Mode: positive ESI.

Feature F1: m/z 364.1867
308.1617|8
262.1552|26 (C14H20N3O2+)
252.1080|8
234.0976|12
230.1604|7
206.1022|91 (C8H16NO5+)
205.0991|62
195.0759|10 (C9H11N2O3+)
183.0782|12
137.0436|8 (C4H9O5+)
136.0403|16 (C7H6NO2+)
120.0816|9 (C8H10N+)
109.0485|18
108.0451|40 (C6H6NO+)
86.0969|9 (C5H12N+)
81.0339|15 (C5H5O+)
71.0688|25
70.0655|100 (C4H8N+)
Assignment: Likely formula C18H25N3O5 ([M+H]+, ion C18H26N3O5+). Retention 150 s.

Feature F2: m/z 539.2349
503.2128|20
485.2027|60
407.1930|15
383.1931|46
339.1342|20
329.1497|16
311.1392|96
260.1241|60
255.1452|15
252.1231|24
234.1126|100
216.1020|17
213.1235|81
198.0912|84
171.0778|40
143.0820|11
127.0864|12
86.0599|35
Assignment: Neutral losses: 2 H2O to 503.2128, 3 H2O to 485.2027, C5H8O4 to 407.1930. By mass alone: 143.0820 C6H11N2O2+, 127.0864 C6H11N2O+, 86.0599 C4H8NO+. Retention 151 s.

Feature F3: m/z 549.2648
549.2635|100 (precursor)
478.2263|7 (C20H33N5NaO7+ loss of C3H5NO)
462.2315|14 (C20H33N5NaO6+ loss of C3H5NO2)
450.1958|36 (C18H29N5NaO7+ loss of C5H9NO)
436.2182|5
406.1683|8
365.1812|5
353.1459|4 (C15H21N4O6+)
244.1282|5
187.1445|5 (C9H19N2O2+)
155.0814|4 (C7H11N2O2+)
132.0651|6 (C5H10NO3+)
127.0864|8 (C6H11N2O+)
120.0806|7 (C8H10N+)
101.0709|5 (C4H9N2O+)
86.0963|7 (C5H12N+)
84.0441|4 (C4H6NO+)
72.0807|8 (C4H10N+)
Assignment: Likely formula C23H38N6O8 ([M+Na]+, ion C23H38N6NaO8+). A better scan would help confirm this. Retention 151 s.

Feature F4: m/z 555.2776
555.2766|26 (precursor)
341.1452|13 (C14H21N4O6+)
337.1873|11 (C16H25N4O4+)
284.1245|24 (C12H18N3O5+)
272.1608|35 (C12H22N3O4+)
266.1138|14 (C12H16N3O4+)
256.1296|6 (C11H18N3O4+)
254.1497|5 (C12H20N3O3+)
227.1028|5 (C10H15N2O4+)
215.1392|100 (C10H19N2O3+)
187.0715|14 (C7H11N2O4+)
173.0922|10 (C7H13N2O3+)
169.1338|15 (C9H17N2O+)
155.0815|56 (C7H11N2O2+)
127.0867|96 (C6H11N2O+)
116.0708|6 (C5H10NO2+)
84.0445|5 (C4H6NO+)
72.0810|5 (C4H10N+)
Assignment: Ion formula probably C24H39N6O9+. This ion alone may not settle the call. Retention 151 s.

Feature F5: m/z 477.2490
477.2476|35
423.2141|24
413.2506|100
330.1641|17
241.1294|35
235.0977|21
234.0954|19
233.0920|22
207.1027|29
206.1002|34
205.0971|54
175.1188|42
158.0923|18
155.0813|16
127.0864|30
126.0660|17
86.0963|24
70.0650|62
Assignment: By mass alone: 158.0923 C6H12N3O2+, 155.0813 C7H11N2O2+, 127.0864 C6H11N2O+, 126.0660 C5H8N3O+, 86.0963 C5H12N+, 70.0650 C4H8N+. Tentative formulas, best first: C19H37N6O6S+ (100% of fragment height). Retention 152 s.

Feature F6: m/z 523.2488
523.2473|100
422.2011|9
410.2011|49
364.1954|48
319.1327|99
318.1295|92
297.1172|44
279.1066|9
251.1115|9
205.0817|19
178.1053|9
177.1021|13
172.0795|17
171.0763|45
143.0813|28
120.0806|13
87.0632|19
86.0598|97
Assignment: By mass alone: 171.0763 C7H11N2O3+, 143.0813 C6H11N2O2+, 120.0806 C8H10N+, 86.0598 C4H8NO+. Retention 152 s.

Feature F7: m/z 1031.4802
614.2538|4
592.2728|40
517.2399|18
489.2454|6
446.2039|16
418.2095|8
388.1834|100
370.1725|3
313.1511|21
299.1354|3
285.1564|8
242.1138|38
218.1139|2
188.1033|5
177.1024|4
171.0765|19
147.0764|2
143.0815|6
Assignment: By mass alone: 171.0765 C7H11N2O3+, 143.0815 C6H11N2O2+. Retention 153 s.

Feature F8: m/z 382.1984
364.1860|4
251.1028|4
233.0921|13 (C12H13N2O3+)
229.1548|10 (C11H21N2O3+)
223.1078|14 (C11H15N2O3+)
205.0972|100 (C11H13N2O2+)
180.1020|5 (C10H14NO2+)
154.0499|7 (C7H8NO3+)
136.0393|12 (C7H6NO2+)
128.0705|2
127.0866|2
126.0549|6 (C6H8NO2+)
110.0713|1
108.0444|30 (C6H6NO+)
86.0964|2
81.0335|12 (C5H5O+)
80.0494|3
70.0651|75 (C4H8N+)
Assignment: Ion formula probably C18H28N3O6+. This ion alone may not settle the call. Retention 153 s.

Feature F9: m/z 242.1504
225.1239|6 (C11H17N2O3+ loss of NH3)
197.1288|19 (C10H17N2O2+ loss of CH3NO)
169.1337|1
152.1071|1
141.0659|3
129.0659|8 (C5H9N2O2+)
113.0709|2
86.0963|100 (C5H12N+)
84.0443|63 (C4H6NO+)
70.0651|2
69.0698|2
56.0495|1
Assignment: [M+H]+ of C11H19N3O3; a weak lead is CC(C)CC1NC(=O)C(CCC(N)=O)NC1=O or something close to it. Class: Carboxylic acids and derivatives. Retention 153 s.
Possible structures for C11H19N3O3 [M+H]+ (probability): CC(C)CC1NC(=O)C(CCC(N)=O)NC1=O (63%); none of these (37%)

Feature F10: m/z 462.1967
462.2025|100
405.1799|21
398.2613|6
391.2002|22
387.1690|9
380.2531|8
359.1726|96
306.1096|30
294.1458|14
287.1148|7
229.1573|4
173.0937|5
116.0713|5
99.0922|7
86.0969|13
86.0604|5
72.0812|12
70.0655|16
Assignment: By mass alone: 116.0713 C5H10NO2+, 99.0922 C5H11N2+, 86.0969 C5H12N+, 86.0604 C4H8NO+, 72.0812 C4H10N+, 70.0655 C4H8N+. Retention 154 s.

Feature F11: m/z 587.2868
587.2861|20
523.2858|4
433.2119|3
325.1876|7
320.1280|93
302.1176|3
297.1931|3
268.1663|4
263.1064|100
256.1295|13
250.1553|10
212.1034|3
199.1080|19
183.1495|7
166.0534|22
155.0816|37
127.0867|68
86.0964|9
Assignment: By mass alone: 155.0816 C7H11N2O2+, 127.0867 C6H11N2O+, 86.0964 C5H12N+. Retention 154 s.

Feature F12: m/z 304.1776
304.1783|32 (precursor)
287.1518|9
245.1294|100 (C14H17N2O2+ loss of CH5N3)
244.1454|8 (C14H18N3O+ loss of CH4N2O)
217.1343|60 (C13H17N2O+ loss of C2H5N3O)
216.1502|4 (C13H18N3+ loss of C2H4N2O2)
200.1075|15 (C13H14NO+)
175.0871|12 (C10H11N2O+)
172.1125|8 (C12H14N+)
130.0652|5 (C9H8N+)
120.0808|31 (C8H10N+)
115.0866|3
112.0870|5 (C5H10N3+)
98.0600|49 (C5H8NO+)
91.0542|14 (C7H7+)
86.0963|6 (C5H12N+)
70.0650|15 (C4H8N+)
60.0555|11
Assignment: [M+H]+ of C15H21N5O2; probably N=C(N)NCCCC1NC(=O)C(Cc2ccccc2)NC1=O or a near isomer. Class: Carboxylic acids and derivatives. Retention 154 s.
Possible structures for C15H21N5O2 [M+H]+ (probability): N=C(N)NCCCC1NC(=O)C(Cc2ccccc2)NC1=O (74%); none of these (26%)

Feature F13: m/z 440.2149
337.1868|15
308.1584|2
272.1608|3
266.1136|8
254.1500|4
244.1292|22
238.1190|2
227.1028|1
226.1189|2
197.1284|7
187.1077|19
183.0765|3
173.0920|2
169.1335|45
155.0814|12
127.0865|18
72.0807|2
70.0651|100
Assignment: By mass alone: 169.1335 C9H17N2O+, 155.0814 C7H11N2O2+, 127.0865 C6H11N2O+, 70.0651 C4H8N+. Tentative formulas, best first: C19H30N5O7+ (100% of fragment height). Retention 154 s.

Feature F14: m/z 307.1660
307.1676|16 (precursor)
210.1129|11 (C11H16NO3+ loss of C5H7NO)
194.0814|14 (C10H12NO3+)
164.1071|100 (C10H14NO+)
144.0444|19 (C9H6NO+)
135.0804|22 (C9H11O+)
122.0599|14 (C7H8NO+)
120.0806|10 (C8H10N+)
117.0697|21 (C9H9+)
116.0705|12 (C5H10NO2+)
110.0600|10 (C6H8NO+)
108.0442|26 (C6H6NO+)
96.0442|15 (C5H6NO+)
86.0962|10 (C5H12N+)
81.0333|45 (C5H5O+)
72.0806|13 (C4H10N+)
70.0649|43 (C4H8N+)
69.0333|41 (C4H5O+)
Assignment: Ion formula probably C16H23N2O4+. This ion alone may not settle the call. Retention 154 s.

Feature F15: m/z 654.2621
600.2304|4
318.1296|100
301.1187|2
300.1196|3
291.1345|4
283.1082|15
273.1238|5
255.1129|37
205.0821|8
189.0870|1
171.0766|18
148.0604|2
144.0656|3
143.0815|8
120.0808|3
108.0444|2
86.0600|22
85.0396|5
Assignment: By mass alone: 171.0766 C7H11N2O3+, 143.0815 C6H11N2O2+, 86.0600 C4H8NO+. Retention 155 s.

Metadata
Sample origin: Burkholderia
Instrument: Orbitrap ID-X
Preparation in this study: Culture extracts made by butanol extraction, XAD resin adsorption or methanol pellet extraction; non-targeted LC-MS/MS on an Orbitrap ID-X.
Method: Orbitrap ID-X LC-MS/MS
Medium: 2S4G
Extract: butanol
Study: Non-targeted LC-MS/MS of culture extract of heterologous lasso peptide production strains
